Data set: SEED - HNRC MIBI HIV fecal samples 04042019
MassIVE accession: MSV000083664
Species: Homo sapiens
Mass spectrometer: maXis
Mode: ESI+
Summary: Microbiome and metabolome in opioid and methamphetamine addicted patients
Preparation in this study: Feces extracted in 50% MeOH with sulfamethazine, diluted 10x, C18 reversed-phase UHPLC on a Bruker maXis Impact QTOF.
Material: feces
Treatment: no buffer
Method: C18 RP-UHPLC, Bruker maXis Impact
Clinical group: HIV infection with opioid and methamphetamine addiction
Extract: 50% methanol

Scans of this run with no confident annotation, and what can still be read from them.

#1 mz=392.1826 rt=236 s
(128.060, 331);(129.065, 57);(143.084, 1000);(144.087, 123);(155.059, 30);(159.040, 46) <C8H6F3+>;(171.079, 657);(172.082, 91);(184.092, 36);(189.089, 295) <C12H13O2+>;(190.093, 39);(204.098, 48)
Interpretation: Ion formula probably C22H25F3NO2+. Estimated probability 0.59.

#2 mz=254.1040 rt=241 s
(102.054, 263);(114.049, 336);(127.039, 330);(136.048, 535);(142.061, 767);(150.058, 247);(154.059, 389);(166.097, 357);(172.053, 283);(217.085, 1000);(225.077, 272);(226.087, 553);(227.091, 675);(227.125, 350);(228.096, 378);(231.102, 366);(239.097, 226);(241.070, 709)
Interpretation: Mass differences fit HCN to 227.091. Fragments with one fitting formula: 102.054 C4H8NO2+.

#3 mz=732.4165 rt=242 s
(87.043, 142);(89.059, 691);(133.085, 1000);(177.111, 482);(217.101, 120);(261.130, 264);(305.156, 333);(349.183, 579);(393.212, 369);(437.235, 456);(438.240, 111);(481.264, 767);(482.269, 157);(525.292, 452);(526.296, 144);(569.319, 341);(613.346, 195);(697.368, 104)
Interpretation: Fragments with one fitting formula: 89.059 C4H9O2+, 87.043 C4H7O2+. Possible markers: 89.059 (polyethylene glycol unit). Candidate ion formulas, none certain: C36H62NO14+ (score 0.11, explains 100%).

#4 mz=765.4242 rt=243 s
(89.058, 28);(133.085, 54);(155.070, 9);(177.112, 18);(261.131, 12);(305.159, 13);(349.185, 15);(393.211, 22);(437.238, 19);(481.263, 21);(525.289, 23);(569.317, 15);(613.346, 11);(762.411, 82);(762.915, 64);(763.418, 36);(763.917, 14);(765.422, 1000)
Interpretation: Fragments with one fitting formula: 89.058 C4H9O2+. Possible markers: 89.058 (polyethylene glycol unit).

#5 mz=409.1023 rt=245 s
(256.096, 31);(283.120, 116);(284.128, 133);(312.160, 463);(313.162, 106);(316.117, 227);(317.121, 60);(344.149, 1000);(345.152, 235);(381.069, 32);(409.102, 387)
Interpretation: Candidate ion formulas, none certain: C22H21N2O2S2+ (score 0.10, explains 82%).

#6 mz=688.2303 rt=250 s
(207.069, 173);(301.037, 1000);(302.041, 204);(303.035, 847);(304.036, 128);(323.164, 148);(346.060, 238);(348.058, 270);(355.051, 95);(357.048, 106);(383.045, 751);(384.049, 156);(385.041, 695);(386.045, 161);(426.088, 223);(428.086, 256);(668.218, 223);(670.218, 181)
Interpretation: Mass differences fit H2O to 670.218, HF to 668.218.

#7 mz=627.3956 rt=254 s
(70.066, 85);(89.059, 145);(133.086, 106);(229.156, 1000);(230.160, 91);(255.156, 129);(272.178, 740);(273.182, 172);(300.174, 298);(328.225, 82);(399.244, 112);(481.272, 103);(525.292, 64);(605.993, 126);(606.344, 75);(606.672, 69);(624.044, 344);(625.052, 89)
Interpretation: Fragments with one fitting formula: 89.059 C4H9O2+, 70.066 C4H8N+.

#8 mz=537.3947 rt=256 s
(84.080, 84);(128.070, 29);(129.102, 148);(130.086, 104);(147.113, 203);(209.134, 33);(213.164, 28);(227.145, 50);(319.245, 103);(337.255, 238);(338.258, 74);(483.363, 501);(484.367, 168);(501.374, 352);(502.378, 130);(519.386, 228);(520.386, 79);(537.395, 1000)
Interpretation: Mass differences fit 2 H2O to 501.374, 3 H2O to 483.363. Fragments with one fitting formula: 84.080 C5H10N+. Possible markers: 84.080 (lysine or pipecolate immonium).
